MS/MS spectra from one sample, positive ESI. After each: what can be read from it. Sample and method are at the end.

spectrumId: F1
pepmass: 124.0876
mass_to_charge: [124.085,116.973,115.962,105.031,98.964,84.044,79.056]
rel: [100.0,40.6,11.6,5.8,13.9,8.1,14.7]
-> Reads as inorganic or metal-containing ion. Retention time: 465 s.

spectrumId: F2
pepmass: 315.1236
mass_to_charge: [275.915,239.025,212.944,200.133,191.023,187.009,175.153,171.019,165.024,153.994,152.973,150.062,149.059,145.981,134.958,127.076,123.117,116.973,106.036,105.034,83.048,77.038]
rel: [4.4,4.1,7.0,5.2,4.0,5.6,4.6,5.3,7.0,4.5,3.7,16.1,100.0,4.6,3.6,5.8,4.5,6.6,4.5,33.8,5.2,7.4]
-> C18H19O5+; most likely C18H18O5 as [M+H]+. No structure assigned. This scan alone may not settle the call. Retention time: 466 s.
Chance of each structure for C18H18O5 [M+H]+: 0.29 Diethylene glycol dibenzoate, O=C(OCCOCCOC(=O)c1ccccc1)c1ccccc1; 0.71 none of these
Peaks: m/z 149.059 C9H9O2+; m/z 127.076 C7H11O2+; m/z 105.034 C7H5O+; m/z 83.048 C5H7O+; m/z 77.038 C6H5+

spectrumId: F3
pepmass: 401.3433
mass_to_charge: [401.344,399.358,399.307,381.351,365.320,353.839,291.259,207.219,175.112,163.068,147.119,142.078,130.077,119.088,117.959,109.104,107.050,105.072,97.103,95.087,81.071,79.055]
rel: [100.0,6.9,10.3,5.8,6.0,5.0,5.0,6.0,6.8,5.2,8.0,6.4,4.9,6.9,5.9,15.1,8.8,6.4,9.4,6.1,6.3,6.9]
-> Mass differences fit 2 H2O to 365.320. Small ions: 107.050 C7H7O+, 81.071 C6H9+, 79.055 C6H7+. No confident formula. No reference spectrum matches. Retention time: 467 s.

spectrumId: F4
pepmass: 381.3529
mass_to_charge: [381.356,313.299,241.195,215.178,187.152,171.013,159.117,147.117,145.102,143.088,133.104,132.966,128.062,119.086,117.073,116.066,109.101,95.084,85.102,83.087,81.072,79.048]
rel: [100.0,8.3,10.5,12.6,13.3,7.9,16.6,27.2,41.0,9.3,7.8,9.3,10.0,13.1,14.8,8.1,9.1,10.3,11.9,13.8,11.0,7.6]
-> Small ions: 159.117 C12H15+, 147.117 C11H15+, 145.102 C11H13+, 119.086 C9H11+, 85.102 C6H13+, 83.087 C6H11+. No confident formula. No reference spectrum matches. Retention time: 467 s.

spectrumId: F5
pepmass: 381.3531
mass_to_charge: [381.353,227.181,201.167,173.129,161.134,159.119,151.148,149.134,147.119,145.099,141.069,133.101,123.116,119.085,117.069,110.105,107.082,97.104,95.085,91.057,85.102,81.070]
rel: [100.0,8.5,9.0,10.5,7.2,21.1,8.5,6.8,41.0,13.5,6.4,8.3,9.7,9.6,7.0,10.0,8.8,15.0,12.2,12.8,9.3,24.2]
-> Tentative composition C28H45+. Retention time: 467 s.

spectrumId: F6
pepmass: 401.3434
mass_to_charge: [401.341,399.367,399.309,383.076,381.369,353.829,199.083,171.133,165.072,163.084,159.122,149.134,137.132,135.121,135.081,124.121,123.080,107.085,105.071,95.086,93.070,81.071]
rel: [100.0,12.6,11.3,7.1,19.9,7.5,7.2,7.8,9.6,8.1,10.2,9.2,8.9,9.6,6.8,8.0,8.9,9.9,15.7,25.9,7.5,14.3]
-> Composition C27H45O2+; not identified further. Retention time: 468 s.

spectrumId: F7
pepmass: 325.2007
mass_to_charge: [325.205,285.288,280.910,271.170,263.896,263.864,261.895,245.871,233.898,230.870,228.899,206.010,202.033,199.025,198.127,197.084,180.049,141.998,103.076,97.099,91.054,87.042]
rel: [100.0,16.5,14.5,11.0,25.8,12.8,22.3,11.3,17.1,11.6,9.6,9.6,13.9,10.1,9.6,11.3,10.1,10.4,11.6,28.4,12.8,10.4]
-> Mass differences fit 3 H2O to 271.170. Small ions: 91.054 C7H7+. No confident formula. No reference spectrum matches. Retention time: 469 s.

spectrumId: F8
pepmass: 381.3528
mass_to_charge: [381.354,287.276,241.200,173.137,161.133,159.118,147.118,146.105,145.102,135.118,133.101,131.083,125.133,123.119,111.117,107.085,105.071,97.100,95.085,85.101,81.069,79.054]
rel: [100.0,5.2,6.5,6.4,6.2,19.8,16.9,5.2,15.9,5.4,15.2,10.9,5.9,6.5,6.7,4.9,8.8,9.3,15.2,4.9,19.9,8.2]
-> C28H45+; most likely C28H48O2 as [M+H-2H2O]+. No structure assigned. Class: Steroids and steroid derivatives. Retention time: 469 s.
Chance of each structure for C28H48O2 [M+H-2H2O]+: 0.10 CC(C)C(C)CCC(C)C1CCC2C3C(O)C=C4CC(O)CCC4(C)C3CCC12C; 0.90 none of these
Peaks: m/z 381.354 precursor; m/z 287.276 C21H35+ loss of C7H10; m/z 161.133 C12H17+; m/z 159.118 C12H15+; m/z 147.118 C11H15+; m/z 145.102 C11H13+; m/z 135.118 C10H15+; m/z 133.101 C10H13+; m/z 125.133 C9H17+; m/z 111.117 C8H15+; m/z 107.085 C8H11+; m/z 105.071 C8H9+; m/z 95.085 C7H11+; m/z 85.101 C6H13+; m/z 81.069 C6H9+; m/z 79.054 C6H7+

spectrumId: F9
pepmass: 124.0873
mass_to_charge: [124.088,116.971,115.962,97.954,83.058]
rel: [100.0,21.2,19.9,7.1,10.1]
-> Tentative composition C6H10N3+. Retention time: 470 s.

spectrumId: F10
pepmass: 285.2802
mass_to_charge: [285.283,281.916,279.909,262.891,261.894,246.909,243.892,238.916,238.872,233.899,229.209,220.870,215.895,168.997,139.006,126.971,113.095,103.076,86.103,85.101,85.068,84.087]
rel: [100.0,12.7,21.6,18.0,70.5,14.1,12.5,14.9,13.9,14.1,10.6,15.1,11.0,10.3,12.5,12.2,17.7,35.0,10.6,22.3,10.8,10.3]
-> Small ions: 85.101 C6H13+. No confident formula. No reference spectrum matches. Retention time: 470 s.

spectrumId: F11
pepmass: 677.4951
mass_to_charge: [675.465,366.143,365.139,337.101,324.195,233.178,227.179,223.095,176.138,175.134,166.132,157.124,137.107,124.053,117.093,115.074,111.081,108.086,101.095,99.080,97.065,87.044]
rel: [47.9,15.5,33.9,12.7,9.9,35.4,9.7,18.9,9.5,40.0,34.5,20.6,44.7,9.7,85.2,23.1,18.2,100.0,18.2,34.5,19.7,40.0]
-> Small ions: 157.124 C9H17O2+, 137.107 C8H13N2+, 111.081 C7H11O+, 87.044 C4H7O2+. No confident formula. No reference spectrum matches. Retention time: 471 s.

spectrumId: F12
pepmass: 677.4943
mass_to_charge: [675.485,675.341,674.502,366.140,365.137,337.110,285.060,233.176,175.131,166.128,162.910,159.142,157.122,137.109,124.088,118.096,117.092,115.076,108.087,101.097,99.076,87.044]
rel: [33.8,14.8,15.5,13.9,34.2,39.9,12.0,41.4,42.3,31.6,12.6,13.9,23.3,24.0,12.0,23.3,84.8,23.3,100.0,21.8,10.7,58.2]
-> Small ions: 101.097 C6H13O+, 87.044 C4H7O2+. No confident formula. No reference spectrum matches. Retention time: 471 s.

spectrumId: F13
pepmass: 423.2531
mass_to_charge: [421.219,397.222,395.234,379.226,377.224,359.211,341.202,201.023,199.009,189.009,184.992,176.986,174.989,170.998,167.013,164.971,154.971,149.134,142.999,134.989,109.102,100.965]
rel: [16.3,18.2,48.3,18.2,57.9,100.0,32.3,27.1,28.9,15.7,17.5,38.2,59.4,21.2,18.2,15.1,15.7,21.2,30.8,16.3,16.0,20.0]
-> Small ions: 149.134 C11H17+, 142.999 C5H3O5+, 109.102 C8H13+. No confident formula. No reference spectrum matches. Retention time: 472 s.

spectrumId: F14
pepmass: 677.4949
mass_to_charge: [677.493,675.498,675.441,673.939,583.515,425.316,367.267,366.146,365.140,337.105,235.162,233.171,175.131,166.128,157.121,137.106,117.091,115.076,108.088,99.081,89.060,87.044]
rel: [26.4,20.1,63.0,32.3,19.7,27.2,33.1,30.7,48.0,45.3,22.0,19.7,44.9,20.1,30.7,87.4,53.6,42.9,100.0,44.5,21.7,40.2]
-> Small ions: 115.076 C6H11O2+, 89.060 C4H9O2+, 87.044 C4H7O2+. No confident formula. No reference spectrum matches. Retention time: 472 s.

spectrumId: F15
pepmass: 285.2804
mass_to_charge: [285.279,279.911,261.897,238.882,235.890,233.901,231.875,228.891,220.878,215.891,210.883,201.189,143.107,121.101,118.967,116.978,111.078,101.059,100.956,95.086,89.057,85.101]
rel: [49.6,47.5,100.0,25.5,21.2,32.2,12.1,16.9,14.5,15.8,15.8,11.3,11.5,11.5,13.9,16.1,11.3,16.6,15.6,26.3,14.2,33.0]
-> Composition C18H37O2+; not identified further. This scan alone may not settle the call. Much of the strong signal is not assigned to this ion. Retention time: 473 s.

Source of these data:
Species: Homo sapiens
MS platform: maXis
Preparation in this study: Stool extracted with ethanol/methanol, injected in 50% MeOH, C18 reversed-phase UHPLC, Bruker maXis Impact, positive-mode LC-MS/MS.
Sample: recent antibiotic use: <1 week; extract: ethanol extraction; material: stool
Dataset: CMI - UVA Fecal Metabolomics 10.11.2018
Tags: CMI, GNPS, Fecal, Metabolomics
Accession: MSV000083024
